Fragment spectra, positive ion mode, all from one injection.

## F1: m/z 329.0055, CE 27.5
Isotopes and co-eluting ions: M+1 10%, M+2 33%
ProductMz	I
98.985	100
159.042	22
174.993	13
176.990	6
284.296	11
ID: Best ion formula, uncertain: C9H19Cl3O4P+. What was isolated is the M+2 isotope of that ion. Eluted at 5.5 min.

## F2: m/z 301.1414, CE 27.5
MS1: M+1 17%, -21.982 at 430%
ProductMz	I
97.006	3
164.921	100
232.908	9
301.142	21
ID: The ion is C16H22NaO4+. Another ion of the same compound would help confirm this. Some main peaks are unassigned, so the spectrum may be mixed. Eluted at 5.5 min.

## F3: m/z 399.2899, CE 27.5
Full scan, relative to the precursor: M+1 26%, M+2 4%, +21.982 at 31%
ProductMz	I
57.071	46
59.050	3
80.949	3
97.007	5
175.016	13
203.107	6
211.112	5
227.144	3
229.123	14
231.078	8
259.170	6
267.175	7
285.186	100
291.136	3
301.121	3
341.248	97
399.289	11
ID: Main product ions: 341.248 C23H33O2+, 285.186 C19H25O2+, 57.071 C4H9+. Best ion formula, uncertain: C26H39O3+. Confidence 0.84. Eluted at 5.4 min.

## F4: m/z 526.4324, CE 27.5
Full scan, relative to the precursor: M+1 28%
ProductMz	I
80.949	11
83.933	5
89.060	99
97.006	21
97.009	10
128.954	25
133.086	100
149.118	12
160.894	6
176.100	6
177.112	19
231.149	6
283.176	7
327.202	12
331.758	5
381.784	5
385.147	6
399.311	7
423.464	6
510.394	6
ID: Likely formula C27H56O8 ([M+NH4]+, ion C27H60NO8+). A better scan would help confirm this. Confidence 0.77. Eluted at 5.5 min.
Chance of each structure for C27H56O8 [M+NH4]+: CCCCCCCCCCCCCOCCOCCOCCOCCOCCOCCOCCO 32%; CC(C)CCCCCCCCCCOCCOCCOCCOCCOCCOCCOCCO 5%; not listed 63%

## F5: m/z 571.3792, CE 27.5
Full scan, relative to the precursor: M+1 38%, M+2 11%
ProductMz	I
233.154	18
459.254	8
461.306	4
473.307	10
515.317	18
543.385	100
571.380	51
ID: Precursor loses CO to 543.385, C4H8 to 515.317. Tentative formulas, best first: C38H51O4+ 0.89. The first would be C38H50O4 as [M+H]+. Assuming C38H51O4+: main product ions: 543.385 C37H51O3+, 515.317 C34H43O4+, 473.307 C32H41O3+, 233.154 C15H21O2+. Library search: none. Eluted at 5.4 min.

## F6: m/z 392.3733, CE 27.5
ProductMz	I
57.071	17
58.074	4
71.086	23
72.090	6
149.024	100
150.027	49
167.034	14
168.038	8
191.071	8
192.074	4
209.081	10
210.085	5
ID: Fragments: 71.086 C5H11+, 57.071 C4H9+. Best ion formula, uncertain: C22H50NO4+. The spectrum may be mixed. Eluted at 5.6 min.

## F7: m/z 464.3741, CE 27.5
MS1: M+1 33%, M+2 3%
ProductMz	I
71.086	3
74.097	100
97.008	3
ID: Best ion formula, uncertain: C28H50NO4+. Confidence 0.78. Eluted at 5.6 min.

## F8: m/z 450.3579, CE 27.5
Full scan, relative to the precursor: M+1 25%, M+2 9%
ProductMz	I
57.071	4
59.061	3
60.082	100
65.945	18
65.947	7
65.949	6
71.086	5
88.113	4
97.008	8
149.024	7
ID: Best ion formula, uncertain: C27H48NO4+. A better scan would help confirm this. Confidence 0.78. Eluted at 5.6 min.

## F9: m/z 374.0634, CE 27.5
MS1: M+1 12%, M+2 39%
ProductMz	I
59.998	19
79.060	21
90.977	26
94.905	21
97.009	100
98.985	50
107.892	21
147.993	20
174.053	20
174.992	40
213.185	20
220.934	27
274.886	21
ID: Reads as inorganic or metal-containing ion. A better scan would help confirm this. Confidence 0.78. Eluted at 5.5 min.

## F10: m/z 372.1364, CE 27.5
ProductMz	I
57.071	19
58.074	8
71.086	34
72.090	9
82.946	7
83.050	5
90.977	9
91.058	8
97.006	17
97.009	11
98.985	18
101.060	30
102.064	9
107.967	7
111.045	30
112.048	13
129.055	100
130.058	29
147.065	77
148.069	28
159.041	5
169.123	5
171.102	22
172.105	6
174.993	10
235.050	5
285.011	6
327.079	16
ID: Fragments with one fitting formula: 171.102 C9H15O3+, 147.065 C6H11O4+, 129.055 C6H9O3+, 111.045 C6H7O2+, 101.060 C5H9O2+. No formula scored well. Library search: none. The spectrum may be mixed. Eluted at 5.6 min.

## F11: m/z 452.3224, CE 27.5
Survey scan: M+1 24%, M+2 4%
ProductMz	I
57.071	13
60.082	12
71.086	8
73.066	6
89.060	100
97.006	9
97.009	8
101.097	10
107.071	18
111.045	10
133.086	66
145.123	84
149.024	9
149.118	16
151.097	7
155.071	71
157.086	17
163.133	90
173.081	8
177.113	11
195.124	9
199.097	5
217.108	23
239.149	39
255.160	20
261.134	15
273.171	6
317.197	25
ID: Fragment formulas: 163.133 C8H19O3+, 145.123 C8H17O2+, 89.060 C4H9O2+. [M+NH4]+ of C22H42O8, probably Bis[2-(2-butoxyethoxy)ethyl] hexandioate, CCCCOCCOCCOC(=O)CCCCC(=O)OCCOCCOCCCC. Confidence 0.72. Eluted at 5.6 min.
Chance of each structure for C22H42O8 [M+NH4]+: Bis[2-(2-butoxyethoxy)ethyl] hexandioate, CCCCOCCOCCOC(=O)CCCCC(=O)OCCOCCOCCCC 72%; not listed 28%

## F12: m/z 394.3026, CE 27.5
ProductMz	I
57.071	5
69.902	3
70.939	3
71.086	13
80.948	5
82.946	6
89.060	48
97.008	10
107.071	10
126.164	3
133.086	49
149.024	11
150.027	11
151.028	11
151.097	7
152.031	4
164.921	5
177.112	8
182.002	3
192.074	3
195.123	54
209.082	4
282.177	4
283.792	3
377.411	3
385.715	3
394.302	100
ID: Fragments with one fitting formula: 151.097 C6H15O4+, 133.086 C6H13O3+, 107.071 C4H11O3+, 89.060 C4H9O2+. No formula scored well. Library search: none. The spectrum may be mixed. Eluted at 5.5 min.

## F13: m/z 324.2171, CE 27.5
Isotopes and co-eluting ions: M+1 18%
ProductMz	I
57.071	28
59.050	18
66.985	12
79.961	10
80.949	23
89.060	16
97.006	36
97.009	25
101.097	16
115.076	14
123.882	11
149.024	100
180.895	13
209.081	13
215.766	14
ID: Fragment formulas: 149.024 C8H5O3+, 57.071 C4H9+. Likely formula C18H26O4 ([M+NH4]+, ion C18H30NO4+). Likely class: Benzene and substituted derivatives. Confidence 0.84. Eluted at 5.6 min.
Chance of each structure for C18H26O4 [M+NH4]+: 2-O-heptyl 1-O-propyl benzene-1,2-dicarboxylate, CCCCCCCOC(=O)c1ccccc1C(=O)OCCC 11%; 2-O-heptan-2-yl 1-O-propyl benzene-1,2-dicarboxylate, CCCCCC(C)OC(=O)c1ccccc1C(=O)OCCC 6%; CCCOC(=O)c1ccccc1C(=O)OC(C(C)C)C(C)C 4%; 2-O-heptan-3-yl 1-O-propyl benzene-1,2-dicarboxylate, CCCCC(CC)OC(=O)c1ccccc1C(=O)OCCC 4%; CCCOC(=O)c1ccccc1C(=O)OC(C)CCC(C)C 3%; not listed 72%

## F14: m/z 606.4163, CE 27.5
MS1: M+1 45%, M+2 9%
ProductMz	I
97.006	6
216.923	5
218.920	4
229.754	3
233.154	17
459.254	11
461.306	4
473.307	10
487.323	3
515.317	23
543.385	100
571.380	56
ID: Precursor loses H2O + NH3 to 571.380. Assigned ions: 571.380 C38H51O4+, 543.385 C37H51O3+. Best ion formula, uncertain: C38H56NO5+. Confidence 0.69. Eluted at 5.5 min.

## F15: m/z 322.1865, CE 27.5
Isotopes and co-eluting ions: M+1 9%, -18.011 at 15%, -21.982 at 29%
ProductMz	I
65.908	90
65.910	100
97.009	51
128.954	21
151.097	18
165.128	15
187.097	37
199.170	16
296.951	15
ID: Fragments with one fitting formula: 151.097 C6H15O4+. No formula scored well. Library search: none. Eluted at 5.4 min.

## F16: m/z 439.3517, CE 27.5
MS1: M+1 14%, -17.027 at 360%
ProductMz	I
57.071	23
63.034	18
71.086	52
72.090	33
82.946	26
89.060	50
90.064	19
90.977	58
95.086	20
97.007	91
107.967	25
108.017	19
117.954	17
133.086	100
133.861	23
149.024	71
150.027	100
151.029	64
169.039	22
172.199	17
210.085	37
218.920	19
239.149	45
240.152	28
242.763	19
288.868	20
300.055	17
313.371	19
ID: Fragments with one fitting formula: 133.086 C6H13O3+, 95.086 C7H11+, 89.060 C4H9O2+. No formula scored well. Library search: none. Eluted at 5.7 min.

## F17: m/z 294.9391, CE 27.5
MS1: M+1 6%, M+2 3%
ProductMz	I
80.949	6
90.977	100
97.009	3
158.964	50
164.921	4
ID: Reads as inorganic or metal-containing ion. Confidence 0.80. Eluted at 5.6 min.

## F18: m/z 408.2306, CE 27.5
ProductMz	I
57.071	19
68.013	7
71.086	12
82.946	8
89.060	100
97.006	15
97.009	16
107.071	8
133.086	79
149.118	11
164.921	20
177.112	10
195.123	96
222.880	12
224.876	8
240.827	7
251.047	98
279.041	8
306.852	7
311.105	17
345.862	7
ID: Fragments with one fitting formula: 149.118 C7H17O3+, 133.086 C6H13O3+, 107.071 C4H11O3+, 89.060 C4H9O2+. No formula scored well. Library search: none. The spectrum may be mixed. Eluted at 5.5 min.

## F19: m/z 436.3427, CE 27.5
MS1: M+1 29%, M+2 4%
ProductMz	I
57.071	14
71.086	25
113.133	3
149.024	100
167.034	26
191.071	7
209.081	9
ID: Fragments: 209.081 C11H13O4+, 191.071 C11H11O3+, 167.034 C8H7O4+, 149.024 C8H5O3+, 71.086 C5H11+, 57.071 C4H9+. Likely formula C26H42O4 ([M+NH4]+, ion C26H46NO4+). Confidence 0.92. Eluted at 5.6 min.
Chance of each structure for C26H42O4 [M+NH4]+: Dinonyl phthalate, CCCCCCCCCOC(=O)c1ccccc1C(=O)OCCCCCCCCC 11%; Octyl decyl phthalate, CCCCCCCCCCOC(=O)c1ccccc1C(=O)OCCCCCCCC 5%; 1-O-heptyl 2-O-undecyl benzene-1,2-dicarboxylate, CCCCCCCCCCCOC(=O)c1ccccc1C(=O)OCCCCCCC 4%; bis(2-ethylheptyl) benzene-1,2-dicarboxylate, CCCCCC(CC)COC(=O)c1ccccc1C(=O)OCC(CC)CCCCC 3%; not listed 77%

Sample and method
Source: Homo sapiens
Acquired on: Thermo Q Exactive Orbitrap
Study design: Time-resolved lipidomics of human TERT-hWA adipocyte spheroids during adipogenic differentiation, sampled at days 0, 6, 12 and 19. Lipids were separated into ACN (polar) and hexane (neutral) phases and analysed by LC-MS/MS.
Run details: method: hexane phase; reversed phase C18; positive mode; strain: TERT-hWA; treatment: adipogenic differentiation cocktail; extract: hexane phase; material: Adipocyte spheroids; time: day 0
Title: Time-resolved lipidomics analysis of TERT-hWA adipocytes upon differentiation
